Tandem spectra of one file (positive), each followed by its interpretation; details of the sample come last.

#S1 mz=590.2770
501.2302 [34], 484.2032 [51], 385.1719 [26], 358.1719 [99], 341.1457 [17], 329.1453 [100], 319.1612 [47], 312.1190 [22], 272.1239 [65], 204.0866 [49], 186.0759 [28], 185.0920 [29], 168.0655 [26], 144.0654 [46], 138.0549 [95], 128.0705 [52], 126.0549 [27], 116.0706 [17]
Low-mass fragments fit 144.0654 C6H10NO3+, 116.0706 C5H10NO2+. Elutes at 355 s.

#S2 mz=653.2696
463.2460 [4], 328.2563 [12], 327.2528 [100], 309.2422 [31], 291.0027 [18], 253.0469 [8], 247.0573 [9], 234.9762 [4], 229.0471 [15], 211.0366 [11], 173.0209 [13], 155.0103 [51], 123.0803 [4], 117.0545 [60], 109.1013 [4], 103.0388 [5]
Low-mass fragments fit 117.0545 C5H9O3+, 103.0388 C4H7O3+. Elutes at 370 s.

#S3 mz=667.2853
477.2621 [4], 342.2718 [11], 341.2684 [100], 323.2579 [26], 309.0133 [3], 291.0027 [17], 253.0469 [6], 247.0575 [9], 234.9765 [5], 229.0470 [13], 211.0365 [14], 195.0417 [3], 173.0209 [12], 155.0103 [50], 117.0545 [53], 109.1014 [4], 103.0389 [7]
Low-mass fragments fit 117.0545 C5H9O3+, 103.0389 C4H7O3+. Elutes at 393 s.

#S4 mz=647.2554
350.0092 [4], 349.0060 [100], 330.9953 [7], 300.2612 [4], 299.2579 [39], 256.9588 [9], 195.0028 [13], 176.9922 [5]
C24H50NaO14P2+; most likely C24H50O14P2 as [M+Na]+. No structure assigned. Likely class: Glycerophospholipids. Estimated probability 0.80. Elutes at 403 s.
Assigned peaks: m/z 176.9922 C3H7NaO5P+; m/z 195.0028 C3H9NaO6P+; m/z 256.9588 C3H8NaO8P2+; m/z 299.2579 C18H35O3+
Structure candidates for C24H50O14P2 [M+Na]+, most likely first: CCC(C)CCCCCCCCCCC(=O)OCC(O)COP(=O)(O)OCC(O)COP(=O)(O)OCC(O)CO (in silico) (0.14); CCCCCCCCCCCCCCC(=O)OCC(O)COP(=O)(O)OCC(O)COP(=O)(O)OCC(O)CO (in silico) (0.04); none of these (0.82)

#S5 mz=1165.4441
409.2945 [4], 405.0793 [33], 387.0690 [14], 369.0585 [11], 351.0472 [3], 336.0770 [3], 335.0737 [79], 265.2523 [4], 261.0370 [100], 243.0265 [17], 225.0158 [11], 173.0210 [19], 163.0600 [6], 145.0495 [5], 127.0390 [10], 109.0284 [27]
Low-mass fragments fit 127.0390 C6H7O3+, 109.0284 C6H5O2+. Elutes at 408 s.

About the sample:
Organism or sample type: Streptomyces sp.
Acquired on: Q Exactive
Study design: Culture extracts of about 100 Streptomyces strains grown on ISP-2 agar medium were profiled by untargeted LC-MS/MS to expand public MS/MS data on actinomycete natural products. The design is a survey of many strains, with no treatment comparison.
Sample metadata: medium: ISP-2 agar; time: 14 days; extract: methanol; method: C18 reversed phase, positive mode DDA, Q Exactive; material: culture extract
Dataset: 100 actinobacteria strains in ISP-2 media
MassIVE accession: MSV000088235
